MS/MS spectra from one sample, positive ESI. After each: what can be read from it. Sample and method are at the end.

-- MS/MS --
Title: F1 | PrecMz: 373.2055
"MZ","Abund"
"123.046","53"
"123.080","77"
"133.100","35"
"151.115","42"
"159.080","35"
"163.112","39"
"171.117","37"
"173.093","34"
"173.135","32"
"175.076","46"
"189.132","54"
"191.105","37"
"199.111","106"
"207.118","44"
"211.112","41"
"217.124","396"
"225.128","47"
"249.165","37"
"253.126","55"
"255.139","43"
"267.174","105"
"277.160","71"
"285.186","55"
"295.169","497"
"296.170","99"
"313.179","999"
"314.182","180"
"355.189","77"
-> Likely formula C22H28O5 ([M+H]+, ion C22H29O5+). Elutes at 549 s.
Fragment ions: 355.189 C22H27O4+ (loss of H2O); 285.186 C19H25O2+ (loss of C3H4O3); 277.160 C20H21O+ (loss of C2H8O4); 267.174 C19H23O+ (loss of C3H6O4); 255.139 C17H19O2+ (loss of C5H10O3); 225.128 C16H17O+ (loss of C6H12O4); 217.124 C14H17O2+ (loss of C8H12O3); 211.112 C15H15O+ (loss of C7H14O4); 207.118 C16H15+ (loss of C6H14O5); 199.111 C14H15O+ (loss of C8H14O4); 175.076 C11H11O2+ (loss of C11H18O3); 123.080 C8H11O+

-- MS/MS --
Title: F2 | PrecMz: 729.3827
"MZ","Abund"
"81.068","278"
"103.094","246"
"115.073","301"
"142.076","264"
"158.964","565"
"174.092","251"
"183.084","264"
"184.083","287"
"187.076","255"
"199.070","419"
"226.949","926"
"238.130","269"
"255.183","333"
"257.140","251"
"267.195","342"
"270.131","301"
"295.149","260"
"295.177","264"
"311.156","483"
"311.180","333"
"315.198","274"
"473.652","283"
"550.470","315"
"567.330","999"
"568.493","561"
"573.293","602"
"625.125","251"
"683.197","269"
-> Tentative composition C42H53N2O9+. Another ion of the same compound would help confirm this. Elutes at 516 s.
Fragment ions: 311.156 C22H19N2+; 267.195 C16H27O3+; 255.183 C17H23N2+; 199.070 C8H11N2O4+; 187.076 C12H11O2+; 183.084 C6H15O6+; 174.092 C11H12NO+; 115.073 C6H11O2+; 81.068 C6H9+

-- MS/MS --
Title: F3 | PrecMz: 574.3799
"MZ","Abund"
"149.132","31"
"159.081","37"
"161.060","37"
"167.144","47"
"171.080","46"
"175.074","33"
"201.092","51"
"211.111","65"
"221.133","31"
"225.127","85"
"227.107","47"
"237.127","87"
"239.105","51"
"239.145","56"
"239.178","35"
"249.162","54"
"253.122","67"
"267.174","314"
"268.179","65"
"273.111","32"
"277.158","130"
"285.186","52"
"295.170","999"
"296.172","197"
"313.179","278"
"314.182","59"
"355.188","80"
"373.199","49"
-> Likely formula C33H48O7 ([M+NH4]+, ion C33H52NO7+). This scan alone may not settle the call. Elutes at 506 s.
Fragment ions: 373.199 C22H29O5+; 355.188 C22H27O4+; 285.186 C19H25O2+; 277.158 C20H21O+; 267.174 C19H23O+; 253.122 C17H17O2+; 249.162 C19H21+; 239.145 C17H19O+; 239.105 C16H15O2+; 237.127 C17H17O+; 227.107 C15H15O2+; 225.127 C16H17O+; 211.111 C15H15O+; 201.092 C13H13O2+; 171.080 C12H11O+; 167.144 C11H19O+

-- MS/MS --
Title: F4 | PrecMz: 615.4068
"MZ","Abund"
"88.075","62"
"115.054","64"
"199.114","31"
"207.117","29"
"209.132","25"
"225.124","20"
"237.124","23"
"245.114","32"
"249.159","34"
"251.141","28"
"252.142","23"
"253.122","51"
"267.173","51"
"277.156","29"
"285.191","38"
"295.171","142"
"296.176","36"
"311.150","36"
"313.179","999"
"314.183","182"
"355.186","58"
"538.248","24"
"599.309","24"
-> Tentative composition C35H55N2O7+. Another ion of the same compound would help confirm this. Elutes at 508 s.
Fragment ions: 267.173 C19H23O+; 253.122 C17H17O2+; 115.054 C9H7+; 88.075 C4H10NO+

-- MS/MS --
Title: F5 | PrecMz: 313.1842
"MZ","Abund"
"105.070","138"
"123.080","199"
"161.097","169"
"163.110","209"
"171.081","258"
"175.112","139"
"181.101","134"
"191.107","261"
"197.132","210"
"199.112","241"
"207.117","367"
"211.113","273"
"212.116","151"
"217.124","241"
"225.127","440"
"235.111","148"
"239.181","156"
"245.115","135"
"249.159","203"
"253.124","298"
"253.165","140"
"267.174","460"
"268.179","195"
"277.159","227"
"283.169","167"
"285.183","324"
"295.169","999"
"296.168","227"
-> Losses from the precursor: C2H4O2 to 253.165, C2H2O3 to 239.181. Formula: undetermined. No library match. Elutes at 501 s.

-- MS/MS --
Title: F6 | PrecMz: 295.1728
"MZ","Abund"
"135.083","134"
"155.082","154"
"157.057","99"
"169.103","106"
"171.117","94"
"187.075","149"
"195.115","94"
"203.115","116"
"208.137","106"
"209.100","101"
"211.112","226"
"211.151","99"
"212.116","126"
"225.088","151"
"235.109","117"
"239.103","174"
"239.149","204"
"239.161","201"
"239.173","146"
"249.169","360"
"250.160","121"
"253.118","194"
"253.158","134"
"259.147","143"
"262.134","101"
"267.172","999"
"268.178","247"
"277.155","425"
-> Tentative composition C20H23O2+. This scan alone may not settle the call. Elutes at 547 s.

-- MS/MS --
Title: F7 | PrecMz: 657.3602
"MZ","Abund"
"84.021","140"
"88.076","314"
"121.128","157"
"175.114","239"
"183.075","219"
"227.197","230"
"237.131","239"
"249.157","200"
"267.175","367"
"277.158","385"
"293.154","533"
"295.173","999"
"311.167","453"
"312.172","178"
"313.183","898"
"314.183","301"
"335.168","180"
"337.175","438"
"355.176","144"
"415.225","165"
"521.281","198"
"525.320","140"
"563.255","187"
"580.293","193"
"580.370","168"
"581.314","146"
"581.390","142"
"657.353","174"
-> Losses from the precursor: C5H8O4 to 525.320. Low-mass fragments fit 88.076 C4H10NO+. Formula: undetermined. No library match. Elutes at 521 s.

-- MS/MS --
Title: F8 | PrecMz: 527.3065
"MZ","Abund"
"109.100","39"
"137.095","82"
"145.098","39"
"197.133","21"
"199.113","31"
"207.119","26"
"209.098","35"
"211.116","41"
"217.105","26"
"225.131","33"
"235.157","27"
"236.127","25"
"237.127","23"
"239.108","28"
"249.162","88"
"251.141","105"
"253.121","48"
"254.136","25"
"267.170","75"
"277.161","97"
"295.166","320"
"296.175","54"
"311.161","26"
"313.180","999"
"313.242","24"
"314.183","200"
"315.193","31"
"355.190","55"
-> Tentative composition C31H43O7+. Elutes at 485 s.
Fragment ions: 355.190 C22H27O4+ (loss of C9H16O3); 253.121 C17H17O2+; 251.141 C18H19O+; 249.162 C19H21+; 211.116 C8H19O6+; 137.095 C9H13O+

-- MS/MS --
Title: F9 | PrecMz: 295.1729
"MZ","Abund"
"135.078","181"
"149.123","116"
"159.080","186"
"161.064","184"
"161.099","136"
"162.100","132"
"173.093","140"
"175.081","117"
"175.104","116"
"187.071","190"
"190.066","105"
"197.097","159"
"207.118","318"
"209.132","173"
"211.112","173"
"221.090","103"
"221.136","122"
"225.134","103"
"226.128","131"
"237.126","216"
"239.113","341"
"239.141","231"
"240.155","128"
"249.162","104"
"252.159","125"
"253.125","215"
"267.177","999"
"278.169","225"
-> Tentative composition C20H23O2+. This scan alone may not settle the call. Elutes at 517 s.

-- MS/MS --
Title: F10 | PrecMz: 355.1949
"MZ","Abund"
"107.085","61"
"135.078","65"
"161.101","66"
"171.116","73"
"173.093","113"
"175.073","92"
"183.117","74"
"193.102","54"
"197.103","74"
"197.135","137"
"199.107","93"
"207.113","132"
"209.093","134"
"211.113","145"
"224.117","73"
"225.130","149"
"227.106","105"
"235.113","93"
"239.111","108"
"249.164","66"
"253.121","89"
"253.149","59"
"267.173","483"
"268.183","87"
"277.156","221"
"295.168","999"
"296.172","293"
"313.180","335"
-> Tentative composition C22H27O4+. Elutes at 551 s.
Fragment ions: 277.156 C20H21O+ (loss of C2H6O3); 267.173 C19H23O+ (loss of C3H4O3); 253.121 C17H17O2+ (loss of C5H10O2); 249.164 C19H21+ (loss of C3H6O4); 235.113 C17H15O+ (loss of C5H12O3); 227.106 C15H15O2+ (loss of C7H12O2); 211.113 C15H15O+ (loss of C7H12O3); 209.093 C15H13O+ (loss of C7H14O3); 193.102 C15H13+ (loss of C7H14O4); 183.117 C14H15+ (loss of C8H12O4); 175.073 C11H11O2+ (loss of C11H16O2); 171.116 C13H15+ (loss of C9H12O4); 107.085 C8H11+

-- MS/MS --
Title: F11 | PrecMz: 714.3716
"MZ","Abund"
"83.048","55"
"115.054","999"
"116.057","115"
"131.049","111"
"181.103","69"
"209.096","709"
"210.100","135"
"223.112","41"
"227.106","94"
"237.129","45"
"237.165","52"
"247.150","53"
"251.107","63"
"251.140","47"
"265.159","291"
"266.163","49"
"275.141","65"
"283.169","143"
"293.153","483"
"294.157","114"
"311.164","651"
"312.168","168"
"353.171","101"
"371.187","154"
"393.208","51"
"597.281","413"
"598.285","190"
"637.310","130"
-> Likely formula C42H48O9 ([M+NH4]+, ion C42H52NO9+). Elutes at 475 s.
Fragment ions: 637.310 C40H45O7+ (loss of C2H7NO2); 597.281 C37H41O7+ (loss of C5H11NO2); 371.187 C22H27O5+; 353.171 C22H25O4+; 311.164 C20H23O3+; 293.153 C20H21O2+; 283.169 C19H23O2+; 275.141 C20H19O+; 265.159 C19H21O+; 251.140 C18H19O+; 251.107 C17H15O2+; 247.150 C19H19+; 237.165 C18H21+; 237.129 C17H17O+; 227.106 C15H15O2+; 223.112 C16H15O+; 209.096 C15H13O+; 131.049 C9H7O+; 115.054 C9H7+; 83.048 C5H7O+

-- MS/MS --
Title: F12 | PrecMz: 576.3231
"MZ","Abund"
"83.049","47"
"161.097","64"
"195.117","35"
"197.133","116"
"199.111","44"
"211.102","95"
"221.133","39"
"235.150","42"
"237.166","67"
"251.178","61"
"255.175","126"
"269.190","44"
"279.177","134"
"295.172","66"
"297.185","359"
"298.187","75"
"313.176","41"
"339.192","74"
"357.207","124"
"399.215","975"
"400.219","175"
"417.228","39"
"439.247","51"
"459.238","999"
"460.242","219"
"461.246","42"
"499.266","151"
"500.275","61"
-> Likely formula C31H42O9 ([M+NH4]+, ion C31H46NO9+). This scan alone may not settle the call. Elutes at 468 s.
Fragment ions: 499.266 C29H39O7+ (loss of C2H7NO2); 459.238 C26H35O7+ (loss of C5H11NO2); 439.247 C27H35O5+ (loss of C4H11NO4); 399.215 C24H31O5+ (loss of C7H15NO4); 339.192 C22H27O3+; 297.185 C20H25O2+; 269.190 C19H25O+; 255.175 C18H23O+; 251.178 C19H23+; 235.150 C18H19+; 199.111 C14H15O+; 197.133 C15H17+; 161.097 C11H13O+; 83.049 C5H7O+

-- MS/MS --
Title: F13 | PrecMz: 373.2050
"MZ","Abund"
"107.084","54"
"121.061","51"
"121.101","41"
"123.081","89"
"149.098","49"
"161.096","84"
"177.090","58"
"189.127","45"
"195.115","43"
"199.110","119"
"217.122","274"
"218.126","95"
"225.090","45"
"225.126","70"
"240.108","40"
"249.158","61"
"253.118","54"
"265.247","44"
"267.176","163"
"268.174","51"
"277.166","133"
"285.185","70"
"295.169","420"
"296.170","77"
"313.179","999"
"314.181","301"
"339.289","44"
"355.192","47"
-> Likely formula C22H28O5 ([M+H]+, ion C22H29O5+). Elutes at 492 s.
Fragment ions: 355.192 C22H27O4+ (loss of H2O); 285.185 C19H25O2+ (loss of C3H4O3); 267.176 C19H23O+ (loss of C3H6O4); 225.126 C16H17O+ (loss of C6H12O4); 225.090 C15H13O2+ (loss of C7H16O3); 217.122 C14H17O2+ (loss of C8H12O3); 199.110 C14H15O+ (loss of C8H14O4); 195.115 C15H15+ (loss of C7H14O5); 189.127 C13H17O+ (loss of C9H12O4); 177.090 C11H13O2+ (loss of C11H16O3); 161.096 C11H13O+; 123.081 C8H11O+; 121.101 C9H13+; 107.084 C8H11+

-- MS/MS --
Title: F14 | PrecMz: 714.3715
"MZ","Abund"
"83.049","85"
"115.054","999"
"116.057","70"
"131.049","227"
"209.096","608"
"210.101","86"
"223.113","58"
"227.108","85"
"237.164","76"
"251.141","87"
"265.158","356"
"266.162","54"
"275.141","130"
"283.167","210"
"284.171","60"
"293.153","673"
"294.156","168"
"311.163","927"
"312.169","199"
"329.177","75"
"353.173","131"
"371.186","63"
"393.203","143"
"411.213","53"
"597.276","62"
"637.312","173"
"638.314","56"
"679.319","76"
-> Likely formula C42H48O9 ([M+NH4]+, ion C42H52NO9+). Elutes at 546 s.
Fragment ions: 679.319 C42H47O8+ (loss of H2O + NH3); 637.312 C40H45O7+ (loss of C2H7NO2); 411.213 C25H31O5+; 393.203 C25H29O4+; 371.186 C22H27O5+; 353.173 C22H25O4+; 311.163 C20H23O3+; 293.153 C20H21O2+; 283.167 C19H23O2+; 275.141 C20H19O+; 265.158 C19H21O+; 251.141 C18H19O+; 237.164 C18H21+; 227.108 C15H15O2+; 223.113 C16H15O+; 209.096 C15H13O+; 131.049 C9H7O+; 115.054 C9H7+; 83.049 C5H7O+

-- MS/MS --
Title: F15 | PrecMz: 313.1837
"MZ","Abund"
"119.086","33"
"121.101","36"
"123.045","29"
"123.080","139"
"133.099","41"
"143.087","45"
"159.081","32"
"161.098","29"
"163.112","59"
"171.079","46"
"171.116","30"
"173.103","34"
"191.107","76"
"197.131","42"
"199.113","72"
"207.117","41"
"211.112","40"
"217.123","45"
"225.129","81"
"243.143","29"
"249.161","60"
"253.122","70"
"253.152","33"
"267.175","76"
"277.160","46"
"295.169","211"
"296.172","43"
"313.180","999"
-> Tentative composition C20H25O3+. Elutes at 466 s.
Fragment ions: 277.160 C20H21O+ (loss of 2 H2O); 267.175 C19H23O+ (loss of CH2O2); 253.122 C17H17O2+ (loss of C3H8O); 249.161 C19H21+ (loss of CH2O2 + H2O); 225.129 C16H17O+ (loss of C4H8O2); 217.123 C14H17O2+ (loss of C6H8O); 211.112 C15H15O+ (loss of C5H10O2); 207.117 C16H15+ (loss of C4H10O3); 199.113 C14H15O+ (loss of C6H10O2); 197.131 C15H17+ (loss of C5H8O3); 191.107 C12H15O2+ (loss of C8H10O); 171.116 C13H15+ (loss of C7H10O3); 171.079 C12H11O+ (loss of C8H14O2); 163.112 C11H15O+ (loss of C9H10O2); 159.081 C11H11O+ (loss of C9H14O2); 133.099 C10H13+ (loss of C10H12O3); 123.080 C8H11O+ (loss of C12H14O2); 123.045 C7H7O2+ (loss of C13H18O); 121.101 C9H13+ (loss of C11H12O3); 119.086 C9H11+ (loss of C11H14O3)

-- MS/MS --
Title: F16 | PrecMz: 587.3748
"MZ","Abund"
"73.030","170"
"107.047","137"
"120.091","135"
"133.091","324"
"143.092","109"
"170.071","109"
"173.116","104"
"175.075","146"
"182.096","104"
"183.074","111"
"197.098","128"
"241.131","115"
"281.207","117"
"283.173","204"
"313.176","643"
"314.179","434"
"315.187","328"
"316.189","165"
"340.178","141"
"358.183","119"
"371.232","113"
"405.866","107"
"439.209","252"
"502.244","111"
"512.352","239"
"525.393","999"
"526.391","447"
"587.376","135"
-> Tentative composition C33H51N2O7+. Another ion of the same compound would help confirm this. Elutes at 471 s.
Fragment ions: 371.232 C22H31N2O3+; 358.183 C17H28NO7+; 316.189 C19H26NO3+; 283.173 C12H27O7+; 281.207 C12H29N2O5+; 183.074 C8H11N2O3+; 182.096 C13H12N+; 175.075 C11H11O2+; 173.116 C9H17O3+; 107.047 C2H7N2O3+; 73.030 C3H5O2+

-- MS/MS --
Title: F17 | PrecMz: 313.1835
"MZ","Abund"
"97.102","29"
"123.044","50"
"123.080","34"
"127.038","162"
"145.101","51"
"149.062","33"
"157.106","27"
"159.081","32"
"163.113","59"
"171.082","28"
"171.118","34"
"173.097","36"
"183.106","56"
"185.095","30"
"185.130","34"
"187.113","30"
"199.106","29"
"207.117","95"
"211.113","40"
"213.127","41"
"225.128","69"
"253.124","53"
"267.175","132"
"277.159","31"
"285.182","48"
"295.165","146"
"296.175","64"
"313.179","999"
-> Tentative composition C20H25O3+. This scan alone may not settle the call. Elutes at 537 s.
Fragment ions: 285.182 C19H25O2+ (loss of CO); 277.159 C20H21O+ (loss of 2 H2O); 267.175 C19H23O+ (loss of CH2O2); 253.124 C17H17O2+ (loss of C3H8O); 225.128 C16H17O+ (loss of C4H8O2); 213.127 C15H17O+ (loss of C5H8O2); 211.113 C15H15O+ (loss of C5H10O2); 207.117 C16H15+ (loss of C4H10O3); 187.113 C13H15O+ (loss of C7H10O2); 185.130 C14H17+ (loss of C6H8O3); 185.095 C13H13O+ (loss of C7H12O2); 173.097 C12H13O+ (loss of C8H12O2); 171.118 C13H15+ (loss of C7H10O3); 171.082 C12H11O+ (loss of C8H14O2); 163.113 C11H15O+ (loss of C9H10O2); 159.081 C11H11O+ (loss of C9H14O2); 145.101 C11H13+ (loss of C9H12O3); 127.038 C6H7O3+ (loss of C14H18); 123.080 C8H11O+ (loss of C12H14O2); 123.044 C7H7O2+ (loss of C13H18O); 97.102 C7H13+

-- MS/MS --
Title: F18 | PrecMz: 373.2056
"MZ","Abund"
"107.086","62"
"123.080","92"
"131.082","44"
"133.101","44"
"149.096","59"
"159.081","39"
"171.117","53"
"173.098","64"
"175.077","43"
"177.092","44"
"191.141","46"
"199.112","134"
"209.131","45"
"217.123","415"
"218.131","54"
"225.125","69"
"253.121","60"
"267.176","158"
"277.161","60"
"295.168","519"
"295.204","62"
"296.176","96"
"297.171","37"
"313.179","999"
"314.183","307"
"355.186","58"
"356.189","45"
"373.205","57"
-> Likely formula C22H28O5 ([M+H]+, ion C22H29O5+). Elutes at 517 s.
Fragment ions: 355.186 C22H27O4+ (loss of H2O); 295.204 C21H27O+ (loss of CH2O4); 277.161 C20H21O+ (loss of C2H8O4); 267.176 C19H23O+ (loss of C3H6O4); 253.121 C17H17O2+ (loss of C5H12O3); 225.125 C16H17O+ (loss of C6H12O4); 217.123 C14H17O2+ (loss of C8H12O3); 209.131 C16H17+ (loss of C6H12O5); 199.112 C14H15O+ (loss of C8H14O4); 191.141 C13H19O+ (loss of C9H10O4); 177.092 C11H13O2+ (loss of C11H16O3); 175.077 C11H11O2+ (loss of C11H18O3); 171.117 C13H15+; 149.096 C10H13O+; 133.101 C10H13+; 123.080 C8H11O+; 107.086 C8H11+

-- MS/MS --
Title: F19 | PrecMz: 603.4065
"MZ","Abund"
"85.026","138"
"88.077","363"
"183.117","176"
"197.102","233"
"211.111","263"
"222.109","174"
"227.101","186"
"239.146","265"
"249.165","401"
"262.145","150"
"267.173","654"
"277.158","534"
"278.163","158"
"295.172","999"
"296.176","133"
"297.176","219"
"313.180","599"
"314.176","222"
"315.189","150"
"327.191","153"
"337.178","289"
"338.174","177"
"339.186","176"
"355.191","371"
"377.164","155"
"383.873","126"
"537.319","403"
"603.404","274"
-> Tentative composition C34H55N2O7+. Another ion of the same compound would help confirm this. Elutes at 509 s.
Fragment ions: 603.404 C34H55N2O7+ precursor; 355.191 C22H27O4+; 337.178 C17H25N2O5+; 315.189 C15H27N2O5+; 314.176 C19H24NO3+; 277.158 C20H21O+; 262.145 C15H20NO3+; 249.165 C19H21+; 239.146 C10H23O6+; 227.101 C10H15N2O4+; 211.111 C15H15O+; 197.102 C7H17O6+; 183.117 C14H15+; 88.077 C4H10NO+

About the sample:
Organism: Euphorbia abdelkuri
MS platform: Maxis II q-TOF
Preparation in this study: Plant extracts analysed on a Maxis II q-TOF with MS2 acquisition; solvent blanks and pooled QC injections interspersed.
Project: Various plant parts
Keywords: Euphorbia, LC-MS
Accession: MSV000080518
